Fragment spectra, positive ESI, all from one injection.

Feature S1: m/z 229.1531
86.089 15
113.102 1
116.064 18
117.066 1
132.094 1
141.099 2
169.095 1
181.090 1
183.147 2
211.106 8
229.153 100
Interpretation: Best ion formula, uncertain: C11H21N2O3+. A better scan would help confirm this. tR 0.7 min.

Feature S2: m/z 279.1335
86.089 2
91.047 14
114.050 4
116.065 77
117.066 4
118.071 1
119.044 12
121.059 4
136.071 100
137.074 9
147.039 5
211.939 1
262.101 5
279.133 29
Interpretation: Ion formula C14H19N2O4+; adduct and structure open. A better scan would help confirm this. Much of the strong signal is not assigned to this ion. tR 0.7 min.

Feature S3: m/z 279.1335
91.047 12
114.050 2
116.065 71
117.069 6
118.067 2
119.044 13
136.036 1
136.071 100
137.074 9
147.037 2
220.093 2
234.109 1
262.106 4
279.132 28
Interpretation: Ion formula C14H19N2O4+; adduct and structure open. A better scan would help confirm this. Much of the strong signal is not assigned to this ion. tR 0.6 min.

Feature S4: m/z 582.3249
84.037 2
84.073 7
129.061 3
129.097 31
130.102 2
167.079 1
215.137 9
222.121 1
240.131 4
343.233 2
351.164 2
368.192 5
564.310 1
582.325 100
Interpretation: C26H44N7O8+; most likely C26H43N7O8 as [M+H]+. No structure assigned. tR 0.8 min.

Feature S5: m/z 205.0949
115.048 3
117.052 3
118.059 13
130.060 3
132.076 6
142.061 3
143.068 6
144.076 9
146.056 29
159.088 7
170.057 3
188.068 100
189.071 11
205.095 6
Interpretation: Precursor loses NH3 to 188.068. Candidate ion formulas, none certain: C9H12F3N2+, score 0.31. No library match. tR 0.9 min.

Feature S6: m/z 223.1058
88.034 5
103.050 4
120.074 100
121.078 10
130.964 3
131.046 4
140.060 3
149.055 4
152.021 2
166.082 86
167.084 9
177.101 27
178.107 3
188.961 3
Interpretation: Ion formula C11H15N2O3+; adduct and structure open. A better scan would help confirm this. Much of the strong signal is not assigned to this ion. tR 0.8 min.

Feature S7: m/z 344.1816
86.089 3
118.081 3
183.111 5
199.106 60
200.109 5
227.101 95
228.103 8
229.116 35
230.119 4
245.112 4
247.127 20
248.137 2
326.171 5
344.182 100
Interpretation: Tentatively Pro-Glu-Val, CC(C)C(NC(=O)C(CCC(=O)O)NC(=O)C1CCCN1)C(=O)O or a related isomer (C15H25N3O6, [M+H]+). Likely class: Carboxylic acids and derivatives. tR 0.7 min.
Peak assignments: 344.182: precursor; 326.171: C15H24N3O5+; 247.127: C10H19N2O5+; 229.116: C10H17N2O4+; 227.101: C10H15N2O4+; 183.111: C9H15N2O2+
Structure candidates for C15H25N3O6 [M+H]+, most likely first: Pro-Glu-Val, CC(C)C(NC(=O)C(CCC(=O)O)NC(=O)C1CCCN1)C(=O)O, p=0.63; not listed, p=0.37

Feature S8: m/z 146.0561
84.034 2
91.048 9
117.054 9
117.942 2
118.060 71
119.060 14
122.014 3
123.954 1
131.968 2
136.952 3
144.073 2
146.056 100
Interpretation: Candidate ion formulas, none certain: C4H8N3O3+, score 0.13. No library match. tR 0.9 min.

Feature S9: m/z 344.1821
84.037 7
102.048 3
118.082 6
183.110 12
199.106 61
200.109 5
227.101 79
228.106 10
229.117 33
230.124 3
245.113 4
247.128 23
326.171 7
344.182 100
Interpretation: Tentatively Pro-Glu-Val, CC(C)C(NC(=O)C(CCC(=O)O)NC(=O)C1CCCN1)C(=O)O or a related isomer (C15H25N3O6, [M+H]+). Likely class: Carboxylic acids and derivatives. tR 0.7 min.
Peak assignments: 326.171: C15H24N3O5+; 247.128: C10H19N2O5+; 245.113: C10H17N2O5+; 229.117: C10H17N2O4+; 227.101: C10H15N2O4+
Structure candidates for C15H25N3O6 [M+H]+, most likely first: Pro-Glu-Val, CC(C)C(NC(=O)C(CCC(=O)O)NC(=O)C1CCCN1)C(=O)O, p=0.62; not listed, p=0.38

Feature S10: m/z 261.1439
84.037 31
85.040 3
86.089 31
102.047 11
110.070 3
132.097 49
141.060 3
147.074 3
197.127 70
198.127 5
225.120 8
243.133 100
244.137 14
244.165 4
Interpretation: C11H21N2O5+; most likely C11H20N2O5 as [M+H]+. No structure assigned. Likely class: Carboxylic acids and derivatives. A better scan would help confirm this. tR 0.6 min.
Peak assignments: 243.133: C11H19N2O4+; 197.127: C10H17N2O2+; 102.047: C8H6+•
Structure candidates for C11H20N2O5 [M+H]+, most likely first: Glu-Leu, CC(C)CC(NC(=O)C(N)CCC(=O)O)C(=O)O, p=0.49; glutamylisoleucine, CCC(C)C(NC(=O)C(N)CCC(=O)O)C(=O)O, p=0.05; not listed, p=0.46

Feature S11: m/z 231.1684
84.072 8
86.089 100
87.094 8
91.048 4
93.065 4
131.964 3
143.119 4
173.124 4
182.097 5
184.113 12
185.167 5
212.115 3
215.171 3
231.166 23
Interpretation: Best ion formula, uncertain: C11H23N2O3+. A better scan would help confirm this. Much of the strong signal is not assigned to this ion. tR 0.8 min.

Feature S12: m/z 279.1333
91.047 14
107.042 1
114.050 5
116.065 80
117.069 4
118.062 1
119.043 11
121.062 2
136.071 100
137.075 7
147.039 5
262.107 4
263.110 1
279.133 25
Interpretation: Ion formula C14H19N2O4+; adduct and structure open. A better scan would help confirm this. Much of the strong signal is not assigned to this ion. tR 0.7 min.

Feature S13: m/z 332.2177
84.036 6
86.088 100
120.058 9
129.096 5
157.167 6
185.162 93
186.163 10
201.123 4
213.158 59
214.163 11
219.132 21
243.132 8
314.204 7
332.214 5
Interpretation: C15H30N3O5+; most likely C15H29N3O5 as [M+H]+. No structure assigned. tR 0.7 min.

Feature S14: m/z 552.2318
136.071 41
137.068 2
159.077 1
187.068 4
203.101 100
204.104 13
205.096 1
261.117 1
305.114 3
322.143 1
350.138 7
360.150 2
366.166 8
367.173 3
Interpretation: Tentatively CC(NC(=O)C(N)CC(=O)O)C(=O)NC(Cc1ccc(O)cc1)C(=O)N1CCCC1C(=O)NC(CO)C(=O)O or a related isomer (C24H33N5O10, [M+H]+). Likely class: Polypeptides. tR 0.9 min.
Peak assignments: 366.166: C17H24N3O6+; 350.138: C21H20NO4+; 203.101: C8H15N2O4+; 136.071: C3H10N3O3+
Structure candidates for C24H33N5O10 [M+H]+, most likely first: CC(NC(=O)C(N)CC(=O)O)C(=O)NC(Cc1ccc(O)cc1)C(=O)N1CCCC1C(=O)NC(CO)C(=O)O, p=0.54; not listed, p=0.46

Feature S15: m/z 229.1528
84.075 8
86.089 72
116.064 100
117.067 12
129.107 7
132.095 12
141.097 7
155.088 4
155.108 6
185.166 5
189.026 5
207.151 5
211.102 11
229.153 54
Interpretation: Best ion formula, uncertain: C11H21N2O3+. A better scan would help confirm this. Much of the strong signal is not assigned to this ion. tR 0.8 min.

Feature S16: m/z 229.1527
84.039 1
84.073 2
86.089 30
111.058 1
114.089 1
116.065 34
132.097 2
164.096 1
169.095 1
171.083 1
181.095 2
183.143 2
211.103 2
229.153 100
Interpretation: Best ion formula, uncertain: C11H21N2O3+. A better scan would help confirm this. tR 0.7 min.

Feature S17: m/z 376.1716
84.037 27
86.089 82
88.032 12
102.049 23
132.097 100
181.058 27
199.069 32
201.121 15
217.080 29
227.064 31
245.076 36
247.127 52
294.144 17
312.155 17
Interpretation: C15H26N3O8+; most likely C15H25N3O8 as [M+H]+. No structure assigned. tR 0.8 min.
Peak assignments: 312.155: C14H22N3O5+; 294.144: C14H20N3O4+; 247.127: C10H19N2O5+; 245.076: C9H13N2O6+; 227.064: C9H11N2O5+; 217.080: C8H13N2O5+; 201.121: C9H17N2O3+

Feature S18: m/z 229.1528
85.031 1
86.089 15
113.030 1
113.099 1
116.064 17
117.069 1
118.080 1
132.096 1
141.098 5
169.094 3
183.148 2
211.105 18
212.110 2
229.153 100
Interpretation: Best ion formula, uncertain: C11H21N2O3+. A better scan would help confirm this. tR 0.7 min.

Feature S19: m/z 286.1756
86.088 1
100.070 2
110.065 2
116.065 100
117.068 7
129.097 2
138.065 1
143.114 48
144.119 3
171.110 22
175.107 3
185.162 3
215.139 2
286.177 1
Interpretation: C13H24N3O4+; most likely C13H23N3O4 as [M+H]+. No structure assigned. Much of the strong signal is not assigned to this ion. tR 0.6 min.

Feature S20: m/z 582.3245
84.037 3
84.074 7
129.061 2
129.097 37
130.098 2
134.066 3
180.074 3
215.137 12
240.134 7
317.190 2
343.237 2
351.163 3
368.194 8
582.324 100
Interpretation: C26H44N7O8+; most likely C26H43N7O8 as [M+H]+. No structure assigned. tR 0.8 min.

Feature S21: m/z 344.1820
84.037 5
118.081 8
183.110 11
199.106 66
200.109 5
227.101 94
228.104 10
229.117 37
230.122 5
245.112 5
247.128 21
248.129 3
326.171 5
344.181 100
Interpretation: Tentatively Pro-Glu-Val, CC(C)C(NC(=O)C(CCC(=O)O)NC(=O)C1CCCN1)C(=O)O or a related isomer (C15H25N3O6, [M+H]+). Likely class: Carboxylic acids and derivatives. tR 0.7 min.
Peak assignments: 344.181: precursor; 326.171: C15H24N3O5+; 247.128: C10H19N2O5+; 245.112: C10H17N2O5+; 229.117: C10H17N2O4+; 227.101: C10H15N2O4+; 199.106: C9H15N2O3+
Structure candidates for C15H25N3O6 [M+H]+, most likely first: Pro-Glu-Val, CC(C)C(NC(=O)C(CCC(=O)O)NC(=O)C1CCCN1)C(=O)O, p=0.63; not listed, p=0.37

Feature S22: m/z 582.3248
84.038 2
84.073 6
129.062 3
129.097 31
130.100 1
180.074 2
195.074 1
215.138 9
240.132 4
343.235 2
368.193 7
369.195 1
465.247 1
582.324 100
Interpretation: C26H44N7O8+; most likely C26H43N7O8 as [M+H]+. No structure assigned. tR 0.8 min.

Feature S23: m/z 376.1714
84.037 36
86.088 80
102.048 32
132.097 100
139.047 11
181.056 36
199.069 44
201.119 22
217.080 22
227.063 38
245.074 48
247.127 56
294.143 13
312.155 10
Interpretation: C15H26N3O8+; most likely C15H25N3O8 as [M+H]+. No structure assigned. tR 0.8 min.

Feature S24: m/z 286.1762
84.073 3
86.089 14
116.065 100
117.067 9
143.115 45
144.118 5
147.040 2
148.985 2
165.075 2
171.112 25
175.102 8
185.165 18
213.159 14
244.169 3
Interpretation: C13H24N3O4+; most likely C13H23N3O4 as [M+H]+. No structure assigned. Much of the strong signal is not assigned to this ion. tR 0.6 min.

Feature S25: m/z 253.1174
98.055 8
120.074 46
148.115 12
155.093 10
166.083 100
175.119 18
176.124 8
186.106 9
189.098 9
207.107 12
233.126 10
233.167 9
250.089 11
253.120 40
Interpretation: Ion formula C12H17N2O4+; adduct and structure open. A better scan would help confirm this. Much of the strong signal is not assigned to this ion. tR 0.8 min.

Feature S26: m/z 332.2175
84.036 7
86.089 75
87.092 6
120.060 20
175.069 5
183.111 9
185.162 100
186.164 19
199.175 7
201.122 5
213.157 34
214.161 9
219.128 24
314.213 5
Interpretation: Ion formula C15H30N3O5+; adduct and structure open. A better scan would help confirm this. Much of the strong signal is not assigned to this ion. tR 0.8 min.

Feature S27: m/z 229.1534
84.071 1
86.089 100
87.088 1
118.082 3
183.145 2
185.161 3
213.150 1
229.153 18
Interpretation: Best ion formula, uncertain: C11H21N2O3+. A better scan would help confirm this. Much of the strong signal is not assigned to this ion. tR 0.7 min.

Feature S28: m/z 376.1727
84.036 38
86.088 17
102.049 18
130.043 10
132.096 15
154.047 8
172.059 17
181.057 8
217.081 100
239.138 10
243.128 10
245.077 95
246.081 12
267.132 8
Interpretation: C15H26N3O8+; most likely C15H25N3O8 as [M+H]+. No structure assigned. A better scan would help confirm this. tR 0.9 min.
Peak assignments: 267.132: C13H19N2O4+; 245.077: C9H13N2O6+; 239.138: C12H19N2O3+; 217.081: C8H13N2O5+; 172.059: C7H10NO4+

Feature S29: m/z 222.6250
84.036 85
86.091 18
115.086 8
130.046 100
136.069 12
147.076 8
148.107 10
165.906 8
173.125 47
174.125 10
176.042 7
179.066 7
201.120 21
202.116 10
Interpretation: No formula scored well. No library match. tR 0.9 min.

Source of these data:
Species named by the depositors: Homo sapiens
MS platform: maXis
Preparation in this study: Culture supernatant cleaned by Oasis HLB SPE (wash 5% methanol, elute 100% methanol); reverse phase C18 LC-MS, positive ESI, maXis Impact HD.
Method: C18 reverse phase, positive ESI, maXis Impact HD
Material: culture supernatant
Setting: aerobic
Medium: tryptic soy broth
Extract: SPE, 100% methanol elution
Strain: Streptococcus gallolyticus TX20005
Data set: HMP cultures full set
Accession: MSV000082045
